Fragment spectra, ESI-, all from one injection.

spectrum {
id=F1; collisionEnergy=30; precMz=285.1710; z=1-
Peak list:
(68.0867, 4)
(83.0499, 1) C5H7O-
(101.0605, 1) C5H9O2- (loss of C10H16O3)
(113.0967, 1) C7H13O- (loss of C8H12O4)
(130.0887, 1)
(139.0758, 1) C8H11O2- (loss of C7H14O3)
(139.1125, 1) C9H15O- (loss of C6H10O4)
(157.1232, 1) C9H17O2- (loss of C6H8O3)
(167.8329, 1)
(187.1128, 1) C13H15O- (loss of C2H10O4)
(267.1605, 1) C15H23O4- (loss of H2O)
(285.1705, 100) C15H25O5- precursor
}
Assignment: Best ion formula, uncertain: C15H25O5-. Eluted at 5.9 min.
Structure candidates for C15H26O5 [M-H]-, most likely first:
10-oxo-10-(oxolan-2-ylmethoxy)decanoic acid, O=C(O)CCCCCCCCC(=O)OCC1CCCO1 20%
10-[2-(oxiran-2-yl)propan-2-yloxy]-10-oxodecanoic acid, CC(C)(OC(=O)CCCCCCCCC(=O)O)C1CO1 5%
CC1CCC2CC1OOC2(C)C(O)CC(=O)C(C)(C)O 4%
none of these 71%

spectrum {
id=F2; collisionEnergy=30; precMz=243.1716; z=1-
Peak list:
(68.9310, 3)
(82.0662, 2) C5H8N- (loss of C7H15NO3)
(129.1030, 3) C6H13N2O- (loss of C6H10O2)
(130.0871, 29) C6H12NO2- (loss of C6H11NO)
(174.9566, 1)
(182.1553, 2) C11H20NO- (loss of CH3NO2)
(199.1813, 23) C11H23N2O- (loss of CO2)
(243.1711, 100) C12H23N2O3- precursor
}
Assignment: Ion C12H23N2O3-, likely [M-H]- of C12H24N2O3; structure open. Class: Carboxylic acids and derivatives. Eluted at 6.0 min.
Structure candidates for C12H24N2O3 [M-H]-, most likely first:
Leucylleucine, CC(C)CC(N)C(=O)NC(CC(C)C)C(=O)O 30%
H-Leu-Ile-OH, CCC(C)C(NC(=O)C(N)CC(C)C)C(=O)O 13%
H-Ile-Leu-OH, CCC(C)C(N)C(=O)NC(CC(C)C)C(=O)O 5%
Isoleucylisoleucine, CCC(C)C(N)C(=O)NC(C(=O)O)C(C)CC 4%
none of these 48%

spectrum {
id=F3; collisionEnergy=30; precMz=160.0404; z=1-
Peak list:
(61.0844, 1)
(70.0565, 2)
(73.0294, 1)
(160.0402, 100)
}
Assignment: Best ion formula, uncertain: C9H6NO2-. Eluted at 6.1 min.

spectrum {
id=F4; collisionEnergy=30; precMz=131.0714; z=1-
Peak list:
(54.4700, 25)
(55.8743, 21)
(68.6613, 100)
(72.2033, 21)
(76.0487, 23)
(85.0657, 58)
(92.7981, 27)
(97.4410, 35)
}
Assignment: The ion is C6H11O3-. A better scan would help confirm this. Much of the strong signal is not assigned to this ion. Eluted at 6.1 min.

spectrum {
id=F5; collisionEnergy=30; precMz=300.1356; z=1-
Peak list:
(80.0801, 2)
(114.0559, 65) C5H8NO2- (loss of C11H10N2O)
(116.0501, 3)
(127.0876, 3) C6H11N2O- (loss of C10H7NO2)
(130.0659, 22) C9H8N- (loss of C7H10N2O3)
(130.0871, 8) C6H12NO2- (loss of C10H6N2O)
(157.0768, 3) C10H9N2- (loss of C6H9NO3)
(159.0815, 3)
(171.0772, 56) C7H11N2O3- (loss of C9H7N)
(172.0806, 3)
(185.0721, 4) C11H9N2O- (loss of C5H9NO2)
(197.8930, 3)
(238.1344, 10) C15H16N3- (loss of CH2O3)
(256.1460, 4) C15H18N3O- (loss of CO2)
(283.1662, 5)
(300.1349, 100) C16H18N3O3- precursor
}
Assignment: [M-H]- of C16H19N3O3; probably trp-pro, NC(Cc1c[nH]c2ccccc12)C(=O)N1CCCC1C(=O)O or a near isomer. Eluted at 6.1 min.
Structure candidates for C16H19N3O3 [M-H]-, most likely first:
trp-pro, NC(Cc1c[nH]c2ccccc12)C(=O)N1CCCC1C(=O)O 87%
none of these 13%

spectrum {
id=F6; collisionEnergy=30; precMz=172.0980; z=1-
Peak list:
(72.1595, 3)
(73.1607, 3)
(80.2729, 3)
(121.6091, 3)
(130.0871, 100) C6H12NO2- (loss of C2H2O)
(172.0977, 24) C8H14NO3- precursor
}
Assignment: Ion C8H14NO3-, likely [M-H]- of C8H15NO3; structure open. Class: Carboxylic acids and derivatives. A better scan would help confirm this. Eluted at 6.2 min.
Structure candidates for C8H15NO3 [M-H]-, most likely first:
N-acetyl-l-leucine, CC(=O)NC(CC(C)C)C(=O)O 47%
N-Acetyl-allo-isoleucine, CCC(C)C(NC(C)=O)C(=O)O 17%
none of these 36%

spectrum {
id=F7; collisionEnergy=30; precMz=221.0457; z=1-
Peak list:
(55.0188, 5) C3H3O- (loss of C8H6O4)
(69.0772, 2)
(69.0805, 2)
(131.0498, 7) C9H7O- (loss of C2H2O4)
(133.0657, 100) C9H9O- (loss of C2O4)
(134.0691, 4)
(148.9940, 4)
(150.0017, 7)
(159.0447, 10) C10H7O2- (loss of CH2O3)
(162.0017, 1)
(176.0179, 2)
(177.0205, 3)
(177.0559, 4)
(178.0330, 24)
(188.0347, 1)
(203.0350, 4)
(204.0121, 2)
(221.0452, 6) C11H9O5- precursor
}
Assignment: Best ion formula, uncertain: C11H9O5-. Another ion of the same compound would help confirm this. Eluted at 6.2 min.

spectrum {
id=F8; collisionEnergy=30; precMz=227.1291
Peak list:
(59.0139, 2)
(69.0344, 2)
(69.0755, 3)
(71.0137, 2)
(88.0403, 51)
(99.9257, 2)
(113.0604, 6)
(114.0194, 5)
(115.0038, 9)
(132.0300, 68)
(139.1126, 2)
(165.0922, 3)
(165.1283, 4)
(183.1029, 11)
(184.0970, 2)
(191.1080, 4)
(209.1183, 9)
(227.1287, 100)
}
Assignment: Best ion formula, uncertain: C12H19O4-. Much of the strong signal is not assigned to this ion. Eluted at 6.2 min.

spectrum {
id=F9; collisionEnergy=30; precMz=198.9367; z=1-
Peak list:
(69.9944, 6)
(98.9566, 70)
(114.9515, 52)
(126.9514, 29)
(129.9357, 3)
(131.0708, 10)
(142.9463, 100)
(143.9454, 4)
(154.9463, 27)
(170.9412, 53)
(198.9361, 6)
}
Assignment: Reads as inorganic or metal-containing ion. Eluted at 6.3 min.

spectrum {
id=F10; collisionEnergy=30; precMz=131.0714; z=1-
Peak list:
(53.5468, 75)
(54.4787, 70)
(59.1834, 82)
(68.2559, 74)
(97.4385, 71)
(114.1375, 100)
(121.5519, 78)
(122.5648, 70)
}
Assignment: The ion is C6H11O3-. A better scan would help confirm this. Much of the strong signal is not assigned to this ion. Eluted at 6.4 min.

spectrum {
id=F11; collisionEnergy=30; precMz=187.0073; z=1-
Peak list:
(61.9882, 2)
(79.9573, 27)
(80.9649, 9) HO3S- (loss of C7H6O)
(107.0501, 93) C7H7O- from *Oc1ccc(C)cc1
(108.0531, 3)
(116.0500, 3)
(137.9342, 2)
(141.8682, 9)
(159.8784, 7)
(187.0069, 100) C7H7O4S- precursor
}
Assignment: [M-H]- of C7H8O4S, probably p-Cresol sulfate, Cc1ccc(OS(=O)(=O)O)cc1. Class: Organic sulfuric acids and derivatives. Eluted at 6.4 min.
Structure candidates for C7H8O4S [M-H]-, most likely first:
p-Cresol sulfate, Cc1ccc(OS(=O)(=O)O)cc1 73%
o-cresol sulfate, Cc1ccccc1OS(=O)(=O)O 5%
none of these 22%

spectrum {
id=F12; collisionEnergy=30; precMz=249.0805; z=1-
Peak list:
(61.9883, 2)
(94.0281, 1)
(96.9600, 26) HO4S- (loss of C10H16O)
(99.9251, 1)
(181.0483, 3)
(249.0801, 100) C10H17O5S- precursor
}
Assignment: Best ion formula, uncertain: C10H17O5S-. Eluted at 6.5 min.

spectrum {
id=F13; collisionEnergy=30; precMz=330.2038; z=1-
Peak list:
(60.9868, 2)
(65.9089, 2)
(79.9572, 4)
(107.0916, 2)
(112.1139, 2)
(130.0872, 64) C6H12NO2-
(140.0712, 4) C7H10NO2- (loss of C8H18N2O3)
(158.8905, 2)
(169.0983, 5) C8H13N2O2- (loss of C7H15NO3)
(170.1251, 2)
(181.0981, 2)
(187.0966, 3) C9H15O4- (loss of C6H13N3O)
(199.1090, 7) C9H15N2O3- (loss of C6H13NO2)
(199.1814, 19) C11H23N2O- (loss of C4H5NO4)
(243.1699, 2)
(256.2033, 16) C13H26N3O2- (loss of C2H2O3)
(300.1932, 14) C14H26N3O4- (loss of CH2O)
(330.2035, 100) C15H28N3O5- precursor
}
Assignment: Tentatively Ser-Leu-Ile, CCC(C)C(NC(=O)C(CC(C)C)NC(=O)C(N)CO)C(=O)O or a related isomer (C15H29N3O5, [M-H]-). Eluted at 6.5 min.
Structure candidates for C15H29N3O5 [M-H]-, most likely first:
Ser-Leu-Leu, CC(C)CC(NC(=O)C(CC(C)C)NC(=O)C(N)CO)C(=O)O 6%
Ser-Ile-Leu, CCC(C)C(NC(=O)C(N)CO)C(=O)NC(CC(C)C)C(=O)O 5%
Ser-Ile-Ile, CCC(C)C(NC(=O)C(NC(=O)C(N)CO)C(C)CC)C(=O)O 4%
Ser-Leu-Ile, CCC(C)C(NC(=O)C(CC(C)C)NC(=O)C(N)CO)C(=O)O 4%
none of these 81%

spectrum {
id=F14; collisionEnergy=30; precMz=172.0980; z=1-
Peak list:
(50.9254, 1)
(93.9593, 1)
(100.9453, 2)
(130.0872, 100) C6H12NO2- (loss of C2H2O)
(131.0913, 2)
(144.0458, 3)
(172.0979, 25) C8H14NO3- precursor
}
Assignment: Tentatively N-acetyl-l-leucine, CC(=O)NC(CC(C)C)C(=O)O or a related isomer (C8H15NO3, [M-H]-). Eluted at 6.5 min.
Structure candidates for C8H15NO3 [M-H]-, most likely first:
N-acetyl-l-leucine, CC(=O)NC(CC(C)C)C(=O)O 52%
N-Acetyl-allo-isoleucine, CCC(C)C(NC(C)=O)C(=O)O 19%
none of these 29%

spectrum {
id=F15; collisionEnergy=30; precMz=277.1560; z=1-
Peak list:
(67.9493, 4)
(67.9534, 3)
(91.0552, 6) C7H7- (loss of C8H14N2O3)
(121.0293, 3) C7H5O2- (loss of C8H16N2O)
(129.1031, 4) C6H13N2O- (loss of C9H8O2)
(130.0872, 32) C6H12NO2- (loss of C9H9NO)
(131.0502, 1) C9H7O- (loss of C6H14N2O2)
(141.1032, 19) C7H13N2O- (loss of C8H8O2)
(164.0715, 2) C9H10NO2- (loss of C6H11NO)
(209.0468, 1)
(216.1388, 3) C14H18NO- (loss of CH3NO2)
(277.1555, 100) C15H21N2O3- precursor
}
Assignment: Tentatively H-Phe-Leu-OH, CC(C)CC(NC(=O)C(N)Cc1ccccc1)C(=O)O or a related isomer (C15H22N2O3, [M-H]-). Class: Carboxylic acids and derivatives. Eluted at 6.7 min.
Structure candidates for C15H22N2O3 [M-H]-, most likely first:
H-Phe-Leu-OH, CC(C)CC(NC(=O)C(N)Cc1ccccc1)C(=O)O 13%
Phenylalanylisoleucine, CCC(C)C(NC(=O)C(N)Cc1ccccc1)C(=O)O 12%
none of these 75%

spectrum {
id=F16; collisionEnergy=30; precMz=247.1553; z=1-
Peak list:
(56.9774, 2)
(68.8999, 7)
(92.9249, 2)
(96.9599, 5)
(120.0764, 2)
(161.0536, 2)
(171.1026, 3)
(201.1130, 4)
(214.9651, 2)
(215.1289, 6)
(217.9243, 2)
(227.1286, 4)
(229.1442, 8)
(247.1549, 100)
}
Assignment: The ion is C12H23O5-. Eluted at 6.7 min.

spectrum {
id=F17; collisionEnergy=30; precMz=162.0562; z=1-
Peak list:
(61.9884, 1)
(115.9207, 2)
(119.0502, 33) C8H7O- (loss of HNCO)
(162.0560, 100) C9H8NO2- precursor
}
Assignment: Ion C9H8NO2-, likely [M-H]- of C9H9NO2; structure open. Eluted at 6.8 min.

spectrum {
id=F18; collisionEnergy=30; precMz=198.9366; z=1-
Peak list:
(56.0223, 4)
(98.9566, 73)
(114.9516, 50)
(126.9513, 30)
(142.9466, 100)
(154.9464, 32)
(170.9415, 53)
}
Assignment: Reads as inorganic or metal-containing ion. Eluted at 6.8 min.

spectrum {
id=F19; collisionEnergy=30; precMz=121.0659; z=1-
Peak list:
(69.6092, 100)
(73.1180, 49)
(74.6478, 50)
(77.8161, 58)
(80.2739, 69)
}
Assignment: The ion is C8H9O-. Possibly formed in the source. Much of the strong signal is not assigned to this ion. Eluted at 6.9 min.

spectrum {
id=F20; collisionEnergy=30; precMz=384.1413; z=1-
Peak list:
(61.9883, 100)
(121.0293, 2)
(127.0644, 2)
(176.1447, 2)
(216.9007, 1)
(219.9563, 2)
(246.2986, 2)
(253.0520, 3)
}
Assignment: Best ion formula, uncertain: C16H22N3O8-. Eluted at 6.9 min.

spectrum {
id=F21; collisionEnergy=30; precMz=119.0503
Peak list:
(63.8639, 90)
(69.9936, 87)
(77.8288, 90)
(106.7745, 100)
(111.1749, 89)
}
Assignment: Best ion formula, uncertain: C8H7O-. A better scan would help confirm this. Much of the strong signal is not assigned to this ion. Eluted at 6.9 min.

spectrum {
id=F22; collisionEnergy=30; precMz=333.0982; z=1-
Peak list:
(81.0345, 3) C5H5O-
(95.0500, 4) C6H7O-
(97.0295, 13) C5H5O2-
(137.0242, 60) C7H5O3- (loss of C10H12O4)
(138.0321, 4)
(139.0398, 5) C7H7O3- (loss of C10H10O4)
(153.0558, 3) C8H9O3- (loss of C9H8O4)
(165.0192, 12) C8H5O4- (loss of C9H12O3)
(180.0429, 5)
(220.9905, 8)
(249.0771, 3) C13H13O5- (loss of C4H4O2)
(250.0846, 8) C13H14O5-•
(265.1087, 4)
(274.0842, 4)
(285.0407, 4) C15H9O6- (loss of C2H8O)
(289.1094, 5)
(315.0876, 7) C17H15O6- (loss of H2O)
(333.0980, 100) C17H17O7- precursor
}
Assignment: [M-H]- of C17H18O7; best candidate, uncertain: COc1cc(C2Oc3cc(O)cc(O)c3CC2O)cc(OC)c1O. Class: Flavonoids. Eluted at 6.9 min.
Structure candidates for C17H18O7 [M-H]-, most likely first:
COc1cc(C2Oc3cc(O)cc(O)c3CC2O)cc(OC)c1O 59%
none of these 41%

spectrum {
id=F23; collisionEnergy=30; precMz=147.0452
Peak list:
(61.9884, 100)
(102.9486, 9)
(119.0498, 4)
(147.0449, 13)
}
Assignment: Best ion formula, uncertain: C9H7O2-. A better scan would help confirm this. Much of the strong signal is not assigned to this ion. The spectrum may be mixed. Eluted at 7.0 min.

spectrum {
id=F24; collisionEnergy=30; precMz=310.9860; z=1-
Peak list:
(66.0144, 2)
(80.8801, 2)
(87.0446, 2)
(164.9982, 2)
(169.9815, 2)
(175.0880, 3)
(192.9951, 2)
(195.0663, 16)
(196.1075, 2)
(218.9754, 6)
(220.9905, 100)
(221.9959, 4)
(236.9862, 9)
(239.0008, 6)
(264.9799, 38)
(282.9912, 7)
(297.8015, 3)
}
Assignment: Losses from the precursor: CH2O2 to 264.9799. Candidate ion formulas, none certain: C6H8N4O7PS-, score 0.23. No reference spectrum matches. Eluted at 7.1 min.

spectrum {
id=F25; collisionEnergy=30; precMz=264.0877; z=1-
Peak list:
(50.0081, 3)
(72.0090, 5) C2H2NO2- (loss of C11H12O3)
(73.9042, 3)
(91.0552, 5) C7H7- (loss of C6H7NO5)
(96.9599, 7)
(96.9694, 4)
(98.0247, 33) C4H4NO2- (loss of C9H10O3)
(111.0324, 15) C5H5NO2-•
(147.0452, 28) C9H7O2- (loss of C4H7NO3)
(152.1184, 3)
(164.0717, 100) C9H10NO2- (loss of C4H4O3)
(165.0754, 4)
(184.0766, 29) C12H10NO- (loss of CH4O4)
(202.0874, 40) C12H12NO2- (loss of CH2O3)
(220.9907, 29)
(236.9865, 6)
(246.0772, 49) C13H12NO4- (loss of H2O)
}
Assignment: [M-H]- of C13H15NO5; best candidate, uncertain: N-succinyl-phenylalanine, O=C(O)CCC(=O)NC(Cc1ccccc1)C(=O)O. Class: Carboxylic acids and derivatives. Eluted at 7.1 min.
Structure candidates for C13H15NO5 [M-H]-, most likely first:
N-succinyl-phenylalanine, O=C(O)CCC(=O)NC(Cc1ccccc1)C(=O)O 68%
none of these 32%

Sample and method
Mass spectrometer: Thermo Scientific Q Exactive Plus
